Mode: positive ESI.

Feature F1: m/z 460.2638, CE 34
107.084; 117 <C8H11+> | 119.084; 1000 <C9H11+> | 120.087; 104 | 133.062; 50 | 135.079; 282 <C9H11O+>
Call: Ion formula C26H38NO6+; adduct and structure open. This scan alone may not settle the call. Elutes at 462 s.

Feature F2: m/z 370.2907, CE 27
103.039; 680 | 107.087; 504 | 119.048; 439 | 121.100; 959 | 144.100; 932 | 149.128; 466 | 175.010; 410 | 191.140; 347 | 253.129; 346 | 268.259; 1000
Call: Tentative composition C21H40NO4+. This scan alone may not settle the call. Much of the strong signal is not assigned to this ion. Elutes at 462 s.

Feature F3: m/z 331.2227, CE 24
109.064; 1000 <C7H9O+> | 119.083; 149 | 124.979; 85 | 131.083; 121 | 175.107; 81 | 204.142; 76 | 213.157; 80 | 295.201; 179 | 313.210; 176 | 331.222; 84 <C21H31O3+ precursor>
Call: [M+H]+ of C21H30O3; probably hydroxyprogesterone, CC(=O)C1(O)CCC2C3CCC4=CC(=O)CCC4(C)C3CCC21C or a near isomer. Class: Steroids and steroid derivatives. This scan alone may not settle the call. Elutes at 462 s.
Ranked candidates for C21H30O3 [M+H]+: hydroxyprogesterone, CC(=O)C1(O)CCC2C3CCC4=CC(=O)CCC4(C)C3CCC21C, p=36%; 16alpha-hydroxyprogesterone, CC(=O)C1C(O)CC2C3CCC4=CC(=O)CCC4(C)C3CCC21C, p=14%; 21-hydroxyprogesterone64-85-7, CC12CCC(=O)C=C1CCC1C2CCC2(C)C(C(=O)CO)CCC12, p=11%; CC(=O)C1(O)CCC2C3CCC4=CC(=O)CC(C)C4C3CCC21C, p=5%; CC12CCC(=O)C=C1CCC1C2CCC2(C)C1CCC21OC1(C)O, p=3%; other, p=31%

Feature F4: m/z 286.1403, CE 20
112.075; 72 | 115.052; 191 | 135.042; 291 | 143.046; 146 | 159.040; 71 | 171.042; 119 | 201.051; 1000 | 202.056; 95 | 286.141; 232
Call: Ion formula C17H20NO3+; adduct and structure open. This scan alone may not settle the call. Much of the strong signal is not assigned to this ion. Elutes at 462 s.

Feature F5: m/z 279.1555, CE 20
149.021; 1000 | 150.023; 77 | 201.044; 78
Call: Ion formula C16H23O4+; adduct and structure open. This scan alone may not settle the call. Much of the strong signal is not assigned to this ion. Elutes at 462 s.

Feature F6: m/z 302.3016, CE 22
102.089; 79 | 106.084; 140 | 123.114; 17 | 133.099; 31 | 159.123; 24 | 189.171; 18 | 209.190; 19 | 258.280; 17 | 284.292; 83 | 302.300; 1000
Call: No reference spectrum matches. Formula: undetermined. Neutral losses: H2O to 284.292. Elutes at 469 s.

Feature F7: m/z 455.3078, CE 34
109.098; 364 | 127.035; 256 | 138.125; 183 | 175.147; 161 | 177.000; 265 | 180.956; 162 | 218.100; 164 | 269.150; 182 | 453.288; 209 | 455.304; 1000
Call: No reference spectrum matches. Formula: undetermined. Elutes at 469 s.

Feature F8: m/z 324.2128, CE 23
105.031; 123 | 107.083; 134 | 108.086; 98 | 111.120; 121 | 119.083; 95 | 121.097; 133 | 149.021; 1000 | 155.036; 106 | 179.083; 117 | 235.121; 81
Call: Tentative composition C18H30NO4+. This scan alone may not settle the call. Much of the strong signal is not assigned to this ion. Elutes at 469 s.

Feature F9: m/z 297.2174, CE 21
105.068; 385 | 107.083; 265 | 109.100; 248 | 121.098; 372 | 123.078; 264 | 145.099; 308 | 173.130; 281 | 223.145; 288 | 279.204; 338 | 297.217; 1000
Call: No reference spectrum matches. Formula: undetermined. Fragments with one fitting formula: 109.100 C8H13+. Elutes at 470 s.

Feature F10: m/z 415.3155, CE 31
119.084; 1000 <C9H11+> | 133.098; 47
Call: Ion C27H43O3+, likely [M+H]+ of C27H42O3; structure open. Class: Steroids and steroid derivatives. This scan alone may not settle the call. The spectrum may be mixed. Elutes at 470 s.

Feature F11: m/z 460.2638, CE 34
107.083; 181 | 111.043; 47 <C6H7O2+> | 119.084; 1000 <C9H11+> | 120.088; 65 | 129.065; 42 | 135.079; 103 <C9H11O+>
Call: Tentative composition C26H38NO6+. This scan alone may not settle the call. Elutes at 472 s.

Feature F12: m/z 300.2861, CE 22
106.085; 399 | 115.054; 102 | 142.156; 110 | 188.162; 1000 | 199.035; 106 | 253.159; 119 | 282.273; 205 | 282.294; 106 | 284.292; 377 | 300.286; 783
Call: Tentative composition C18H38NO2+. Much of the strong signal is not assigned to this ion. Elutes at 472 s.

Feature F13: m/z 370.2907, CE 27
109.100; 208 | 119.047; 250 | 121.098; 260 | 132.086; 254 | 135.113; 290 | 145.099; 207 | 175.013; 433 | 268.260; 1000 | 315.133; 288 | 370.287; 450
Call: Ion formula C21H40NO4+; adduct and structure open. This scan alone may not settle the call. Elutes at 472 s.

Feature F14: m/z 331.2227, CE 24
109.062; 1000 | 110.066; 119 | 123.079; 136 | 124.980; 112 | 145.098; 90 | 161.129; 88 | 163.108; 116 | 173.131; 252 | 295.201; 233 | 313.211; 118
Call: Ion formula C21H31O3+; adduct and structure open. This scan alone may not settle the call. Much of the strong signal is not assigned to this ion. Elutes at 472 s.

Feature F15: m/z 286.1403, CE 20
112.074; 42 <C6H10NO+> | 115.052; 131 | 135.041; 345 | 143.046; 188 | 171.040; 135 | 201.052; 1000 <C12H9O3+> | 202.056; 77 | 286.140; 233 <C17H20NO3+ precursor>
Call: Ion formula C17H20NO3+; adduct and structure open. Class: Benzodioxoles. This scan alone may not settle the call. Elutes at 473 s.

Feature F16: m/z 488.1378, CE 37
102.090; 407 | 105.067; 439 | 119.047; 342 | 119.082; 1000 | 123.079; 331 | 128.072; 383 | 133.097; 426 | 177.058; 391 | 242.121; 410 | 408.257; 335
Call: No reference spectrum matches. Formula: undetermined. Elutes at 473 s.

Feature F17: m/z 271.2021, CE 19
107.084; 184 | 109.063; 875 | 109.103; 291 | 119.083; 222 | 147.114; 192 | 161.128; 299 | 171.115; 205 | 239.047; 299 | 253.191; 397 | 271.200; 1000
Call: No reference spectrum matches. Formula: undetermined. Neutral losses: H2O to 253.191. Fragments with one fitting formula: 107.084 C8H11+. Elutes at 475 s.

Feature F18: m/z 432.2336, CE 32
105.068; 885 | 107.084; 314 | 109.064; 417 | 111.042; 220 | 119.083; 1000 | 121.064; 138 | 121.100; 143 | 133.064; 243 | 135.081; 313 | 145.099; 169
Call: Tentative composition C24H34NO6+. This scan alone may not settle the call. Much of the strong signal is not assigned to this ion. Elutes at 475 s.

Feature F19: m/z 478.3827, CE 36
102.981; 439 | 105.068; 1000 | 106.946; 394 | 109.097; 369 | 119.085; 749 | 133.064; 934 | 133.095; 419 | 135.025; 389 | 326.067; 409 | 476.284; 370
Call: Tentative composition C29H52NO4+. This scan alone may not settle the call. Much of the strong signal is not assigned to this ion. Elutes at 475 s.

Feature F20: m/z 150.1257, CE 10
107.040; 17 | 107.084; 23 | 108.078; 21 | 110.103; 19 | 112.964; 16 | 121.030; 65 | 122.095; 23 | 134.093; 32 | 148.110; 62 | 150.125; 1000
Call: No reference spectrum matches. Formula: undetermined. Neutral losses: C2H4 to 122.095, C3H6 to 108.078. Fragments with one fitting formula: 122.095 C8H12N+, 107.084 C8H11+. Elutes at 475 s.

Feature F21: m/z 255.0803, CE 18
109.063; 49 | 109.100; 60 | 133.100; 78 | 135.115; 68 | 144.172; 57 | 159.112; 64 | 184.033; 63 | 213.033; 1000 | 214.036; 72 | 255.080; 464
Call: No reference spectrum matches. Formula: undetermined. Neutral losses: C3H6 to 213.033. Fragments with one fitting formula: 133.100 C10H13+, 109.100 C8H13+. Elutes at 476 s.

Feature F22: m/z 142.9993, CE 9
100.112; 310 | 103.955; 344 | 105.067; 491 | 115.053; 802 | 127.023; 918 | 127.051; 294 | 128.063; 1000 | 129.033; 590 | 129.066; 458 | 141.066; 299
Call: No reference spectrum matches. Formula: undetermined. Elutes at 476 s.

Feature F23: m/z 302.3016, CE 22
102.088; 53 | 106.084; 181 <C4H12NO2+> | 107.084; 28 <C8H11+> | 111.077; 22 | 112.073; 17 | 121.101; 21 <C9H13+> | 123.113; 17 | 284.289; 57 | 285.293; 19 | 302.301; 1000 <C18H40NO2+ precursor>
Call: Ion formula C18H40NO2+; adduct and structure open. This scan alone may not settle the call. Elutes at 479 s.
Ranked candidates for C18H36O2 [M+NH4]+: stearic acid, CCCCCCCCCCCCCCCCCC(=O)O, p=30%; other, p=70%

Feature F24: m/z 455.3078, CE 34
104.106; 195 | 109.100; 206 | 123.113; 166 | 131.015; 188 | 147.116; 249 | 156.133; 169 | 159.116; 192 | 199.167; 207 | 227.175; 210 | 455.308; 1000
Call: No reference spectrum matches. Formula: undetermined. Fragments with one fitting formula: 159.116 C12H15+, 147.116 C11H15+, 109.100 C8H13+, 104.106 C5H14NO+. Elutes at 479 s.

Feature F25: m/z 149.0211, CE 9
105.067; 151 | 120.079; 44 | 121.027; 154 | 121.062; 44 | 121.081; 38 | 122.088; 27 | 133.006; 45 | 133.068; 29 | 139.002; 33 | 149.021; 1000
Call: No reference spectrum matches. Formula: undetermined. Neutral losses: CO to 121.027. Elutes at 480 s.

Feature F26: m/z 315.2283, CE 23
107.083; 44 | 109.064; 1000 <C7H9O+> | 123.078; 73 | 159.114; 42 | 297.216; 44 | 315.229; 140 <C21H31O2+ precursor>
Call: [M+H]+ of C21H30O2; a weak lead is progesterone, CC(=O)C1CCC2C3CCC4=CC(=O)CCC4(C)C3CCC12C or something close to it. Class: Steroids and steroid derivatives. This scan alone may not settle the call. Elutes at 482 s.
Ranked candidates for C21H30O2 [M+H]+: progesterone, CC(=O)C1CCC2C3CCC4=CC(=O)CCC4(C)C3CCC12C, p=47%; CC(=O)C1CCC2C1CCC1(C)C2CCC2=CC(=O)CCC21C, p=14%; C=C1CCC(O)CC1=CC=C1CCCC2(C)C(C(C)=O)CCC12, p=9%; CC(C)C12CCC3C(CCC4=CC(=O)CCC43C)C1CCC2=O, p=5%; CC(=O)C1CCC2C3CCC4=CCC(=O)CC4(C)C3CCC12C, p=3%; other, p=22%

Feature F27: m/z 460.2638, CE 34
107.084; 88 <C8H11+> | 119.084; 1000 <C9H11+> | 120.088; 76 | 129.052; 61 | 135.078; 316
Call: Tentative composition C26H38NO6+. This scan alone may not settle the call. Elutes at 482 s.

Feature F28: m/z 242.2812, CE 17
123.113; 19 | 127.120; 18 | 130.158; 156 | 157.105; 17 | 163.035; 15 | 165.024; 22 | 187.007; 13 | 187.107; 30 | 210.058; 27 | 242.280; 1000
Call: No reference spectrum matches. Candidate ion formulas, none certain: C16H36N+, score 0.09. Elutes at 482 s.

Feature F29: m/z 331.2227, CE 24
107.083; 105 | 109.063; 1000 <C7H9O+> | 109.098; 105 | 110.066; 84 | 121.100; 151 <C9H13+> | 123.077; 130 | 145.099; 118 <C11H13+> | 163.111; 102 <C11H15O+> | 270.193; 142 | 331.221; 228 <C21H31O3+ precursor>
Call: Tentative composition C21H31O3+. Class: Steroids and steroid derivatives. Elutes at 482 s.

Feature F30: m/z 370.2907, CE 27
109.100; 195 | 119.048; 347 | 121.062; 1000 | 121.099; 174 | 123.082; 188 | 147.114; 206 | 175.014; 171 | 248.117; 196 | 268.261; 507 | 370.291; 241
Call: Tentative composition C21H40NO4+. This scan alone may not settle the call. Much of the strong signal is not assigned to this ion. Elutes at 482 s.

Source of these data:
Organism or sample type: Homo sapiens
Mass spectrometer: Agilent 6550 QTOF
Method: RPLC positive mode
Material: follicular fluid
Sample: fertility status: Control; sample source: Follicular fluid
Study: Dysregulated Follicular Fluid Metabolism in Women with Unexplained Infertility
